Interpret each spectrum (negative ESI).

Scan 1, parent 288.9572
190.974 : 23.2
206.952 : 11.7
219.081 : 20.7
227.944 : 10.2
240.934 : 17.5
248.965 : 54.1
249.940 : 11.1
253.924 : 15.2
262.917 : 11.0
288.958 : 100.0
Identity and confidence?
Reads as inorganic or metal-containing ion. (p = 0.80). Elutes at 11.3 min. CE 35.

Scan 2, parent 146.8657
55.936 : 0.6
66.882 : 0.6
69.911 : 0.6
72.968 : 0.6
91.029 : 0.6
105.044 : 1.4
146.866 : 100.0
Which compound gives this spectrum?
Reads as inorganic or metal-containing ion. (p = 0.65). Elutes at 10.7 min. CE 35.

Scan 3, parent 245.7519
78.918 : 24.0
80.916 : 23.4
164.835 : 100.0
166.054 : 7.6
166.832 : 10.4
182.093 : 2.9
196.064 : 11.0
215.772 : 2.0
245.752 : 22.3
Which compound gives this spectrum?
Reads as inorganic or metal-containing ion. (p = 0.80). Elutes at 9.7 min. CE 35.

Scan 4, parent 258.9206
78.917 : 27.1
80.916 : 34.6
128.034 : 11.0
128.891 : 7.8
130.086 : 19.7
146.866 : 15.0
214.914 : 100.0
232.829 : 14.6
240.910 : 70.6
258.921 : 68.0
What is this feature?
Reads as inorganic or metal-containing ion. (p = 0.80). Elutes at 10.2 min. CE 35.

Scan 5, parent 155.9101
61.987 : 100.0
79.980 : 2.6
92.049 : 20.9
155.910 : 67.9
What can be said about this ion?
Reads as inorganic or metal-containing ion. (p = 0.80). Elutes at 11.0 min. CE 35.

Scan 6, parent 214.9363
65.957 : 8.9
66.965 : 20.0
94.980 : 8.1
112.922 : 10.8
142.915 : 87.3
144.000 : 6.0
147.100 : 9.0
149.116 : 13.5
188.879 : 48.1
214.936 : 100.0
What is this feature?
Reads as inorganic or metal-containing ion. (p = 0.80) The spectrum may be mixed. Elutes at 10.2 min. CE 35.

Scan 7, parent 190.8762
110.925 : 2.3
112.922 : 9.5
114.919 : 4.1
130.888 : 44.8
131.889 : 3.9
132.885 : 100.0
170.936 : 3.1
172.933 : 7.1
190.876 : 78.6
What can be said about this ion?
Reads as inorganic or metal-containing ion. (p = 0.80). Elutes at 10.8 min. CE 35.

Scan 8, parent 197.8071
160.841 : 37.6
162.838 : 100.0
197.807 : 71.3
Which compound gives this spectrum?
Reads as inorganic or metal-containing ion. This scan alone may not settle the call. (p = 0.76). Elutes at 11.1 min. CE 35.

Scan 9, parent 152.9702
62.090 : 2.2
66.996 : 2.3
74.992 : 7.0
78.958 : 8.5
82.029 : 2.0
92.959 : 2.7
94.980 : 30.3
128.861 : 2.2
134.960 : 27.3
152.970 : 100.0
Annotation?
Reads as inorganic or metal-containing ion. (p = 0.80). Elutes at 11.4 min. CE 35.

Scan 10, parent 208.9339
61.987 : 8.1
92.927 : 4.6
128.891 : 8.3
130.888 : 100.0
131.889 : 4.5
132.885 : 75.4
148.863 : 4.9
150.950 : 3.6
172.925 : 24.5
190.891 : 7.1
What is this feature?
Reads as inorganic or metal-containing ion. (p = 0.80). Elutes at 10.7 min. CE 35.

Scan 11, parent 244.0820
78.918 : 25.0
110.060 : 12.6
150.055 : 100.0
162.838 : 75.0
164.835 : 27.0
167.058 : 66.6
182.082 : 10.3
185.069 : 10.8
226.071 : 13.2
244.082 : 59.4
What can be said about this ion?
Ion formula probably C10H14NO6-. This ion alone may not settle the call. Elutes at 9.8 min. CE 35.

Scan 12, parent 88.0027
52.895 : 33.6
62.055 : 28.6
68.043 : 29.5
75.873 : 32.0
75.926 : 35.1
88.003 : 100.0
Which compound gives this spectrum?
Reads as inorganic or metal-containing ion. (p = 0.65) The spectrum may be mixed. Elutes at 10.6 min. CE 35.

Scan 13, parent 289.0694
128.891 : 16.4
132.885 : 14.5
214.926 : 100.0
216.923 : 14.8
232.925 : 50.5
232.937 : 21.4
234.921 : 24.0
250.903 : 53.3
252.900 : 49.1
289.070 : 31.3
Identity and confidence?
Reads as inorganic or metal-containing ion. (p = 0.80). Elutes at 10.4 min. CE 35.

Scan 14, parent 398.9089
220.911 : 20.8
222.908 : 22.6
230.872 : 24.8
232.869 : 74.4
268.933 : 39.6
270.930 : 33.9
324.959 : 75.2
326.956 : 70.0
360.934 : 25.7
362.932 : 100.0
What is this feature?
Reads as inorganic or metal-containing ion. (p = 0.80). Elutes at 10.8 min. CE 35.

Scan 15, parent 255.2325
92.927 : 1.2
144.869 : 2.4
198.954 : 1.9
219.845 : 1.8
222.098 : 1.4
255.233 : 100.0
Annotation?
Ion formula probably C16H31O2-. Elutes at 10.8 min. CE 35.

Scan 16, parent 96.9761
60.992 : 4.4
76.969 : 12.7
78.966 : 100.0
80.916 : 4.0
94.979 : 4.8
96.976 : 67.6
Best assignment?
Reads as inorganic or metal-containing ion. (p = 0.80) The spectrum may be mixed. Elutes at 11.4 min. CE 35.

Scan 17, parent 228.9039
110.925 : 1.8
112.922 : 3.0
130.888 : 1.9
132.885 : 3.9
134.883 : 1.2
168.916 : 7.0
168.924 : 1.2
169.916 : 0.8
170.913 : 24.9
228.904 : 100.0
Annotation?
Reads as inorganic or metal-containing ion. (p = 0.80). Elutes at 11.2 min. CE 35.

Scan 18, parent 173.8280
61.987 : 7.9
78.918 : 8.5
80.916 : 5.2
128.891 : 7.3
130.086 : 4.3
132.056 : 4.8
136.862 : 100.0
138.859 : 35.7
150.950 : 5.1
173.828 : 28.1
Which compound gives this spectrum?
Reads as inorganic or metal-containing ion. (p = 0.80). Elutes at 10.6 min. CE 35.

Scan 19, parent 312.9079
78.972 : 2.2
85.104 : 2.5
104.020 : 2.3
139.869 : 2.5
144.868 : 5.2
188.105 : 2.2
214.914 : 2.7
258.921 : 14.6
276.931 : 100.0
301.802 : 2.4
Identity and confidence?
Reads as inorganic or metal-containing ion. (p = 0.80). Elutes at 10.9 min. CE 35.

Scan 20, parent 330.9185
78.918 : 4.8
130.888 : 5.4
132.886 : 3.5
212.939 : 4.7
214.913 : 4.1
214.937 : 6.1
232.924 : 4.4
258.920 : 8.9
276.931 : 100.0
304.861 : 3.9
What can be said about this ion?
Reads as inorganic or metal-containing ion. (p = 0.80). Elutes at 10.2 min. CE 35.

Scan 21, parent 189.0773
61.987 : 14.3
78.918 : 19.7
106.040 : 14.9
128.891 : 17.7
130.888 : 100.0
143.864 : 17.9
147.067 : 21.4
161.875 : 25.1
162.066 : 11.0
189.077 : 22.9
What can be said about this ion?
Ion formula probably C8H13O5-. Some main peaks are unassigned, so the spectrum may be mixed. Elutes at 9.8 min. CE 35.

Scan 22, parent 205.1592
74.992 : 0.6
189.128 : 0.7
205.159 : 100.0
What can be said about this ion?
Reads as inorganic or metal-containing ion. This scan alone may not settle the call. (p = 0.78). Elutes at 11.3 min. CE 35.

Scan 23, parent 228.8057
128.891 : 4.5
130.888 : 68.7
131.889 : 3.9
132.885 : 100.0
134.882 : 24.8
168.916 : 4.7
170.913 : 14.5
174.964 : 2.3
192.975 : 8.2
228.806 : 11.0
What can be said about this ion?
Reads as inorganic or metal-containing ion. (p = 0.80). Elutes at 11.0 min. CE 35.

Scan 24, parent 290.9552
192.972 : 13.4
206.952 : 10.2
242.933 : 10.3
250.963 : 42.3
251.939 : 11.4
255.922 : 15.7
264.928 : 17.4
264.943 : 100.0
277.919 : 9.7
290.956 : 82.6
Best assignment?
Reads as inorganic or metal-containing ion. (p = 0.65). Elutes at 11.8 min. CE 35.

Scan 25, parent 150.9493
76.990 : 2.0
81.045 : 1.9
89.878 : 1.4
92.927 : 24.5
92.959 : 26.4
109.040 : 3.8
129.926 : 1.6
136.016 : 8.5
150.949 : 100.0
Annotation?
Reads as inorganic or metal-containing ion. (p = 0.80). Elutes at 11.1 min. CE 35.

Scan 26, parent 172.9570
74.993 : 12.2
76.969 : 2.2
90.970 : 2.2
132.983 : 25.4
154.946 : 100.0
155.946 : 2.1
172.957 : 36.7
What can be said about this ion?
Reads as inorganic or metal-containing ion. This scan alone may not settle the call. (p = 0.78). Elutes at 11.4 min. CE 35.

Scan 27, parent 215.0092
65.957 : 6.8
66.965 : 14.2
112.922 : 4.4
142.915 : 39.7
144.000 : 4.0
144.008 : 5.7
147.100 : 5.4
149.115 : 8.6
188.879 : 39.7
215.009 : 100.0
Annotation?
Reads as inorganic or metal-containing ion. (p = 0.80) The spectrum may be mixed. Elutes at 10.3 min. CE 35.

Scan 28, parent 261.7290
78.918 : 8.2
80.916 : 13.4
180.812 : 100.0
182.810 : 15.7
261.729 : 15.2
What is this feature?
Reads as inorganic or metal-containing ion. (p = 0.80). Elutes at 9.6 min. CE 35.

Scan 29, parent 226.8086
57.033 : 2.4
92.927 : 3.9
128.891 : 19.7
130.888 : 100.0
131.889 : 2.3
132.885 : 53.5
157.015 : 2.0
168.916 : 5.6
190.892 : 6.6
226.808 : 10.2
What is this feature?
Reads as inorganic or metal-containing ion. (p = 0.80). Elutes at 10.3 min. CE 35.

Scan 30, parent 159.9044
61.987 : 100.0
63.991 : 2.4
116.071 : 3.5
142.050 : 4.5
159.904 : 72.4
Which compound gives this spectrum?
Reads as inorganic or metal-containing ion. (p = 0.80). Elutes at 11.0 min. CE 35.

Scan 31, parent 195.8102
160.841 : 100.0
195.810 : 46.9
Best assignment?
Reads as inorganic or metal-containing ion. This scan alone may not settle the call. (p = 0.78). Elutes at 11.1 min. CE 35.

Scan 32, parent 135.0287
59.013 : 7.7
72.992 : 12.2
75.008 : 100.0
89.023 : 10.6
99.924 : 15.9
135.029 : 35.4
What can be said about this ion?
Mass differences fit C2H4O2 to 75.008. The spectrum may be mixed. Elutes at 11.0 min. CE 35.

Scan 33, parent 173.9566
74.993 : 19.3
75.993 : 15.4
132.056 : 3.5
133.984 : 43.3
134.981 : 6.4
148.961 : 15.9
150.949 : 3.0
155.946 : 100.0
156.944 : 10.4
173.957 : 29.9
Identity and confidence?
Reads as inorganic or metal-containing ion. (p = 0.80). Elutes at 11.5 min. CE 35.

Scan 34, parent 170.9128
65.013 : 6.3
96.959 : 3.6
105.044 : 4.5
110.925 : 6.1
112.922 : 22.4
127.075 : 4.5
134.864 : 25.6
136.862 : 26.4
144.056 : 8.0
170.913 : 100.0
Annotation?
Reads as inorganic or metal-containing ion. (p = 0.80) The spectrum may be mixed. Elutes at 10.4 min. CE 35.

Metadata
Mass spectrometer: Q Exactive
Study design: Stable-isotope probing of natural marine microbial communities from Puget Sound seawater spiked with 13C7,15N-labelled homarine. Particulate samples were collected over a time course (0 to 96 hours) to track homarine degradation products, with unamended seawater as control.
Material: marine particulate matter on filter
Time: 0 hours
Latitude and longitude as deposited: 48.15 N, 123.01 W
Method: HILIC negative mode DDA
Setting: Puget Sound seawater, 8 m depth, summer
Treatment: unamended control (no labelled homarine)
Dataset: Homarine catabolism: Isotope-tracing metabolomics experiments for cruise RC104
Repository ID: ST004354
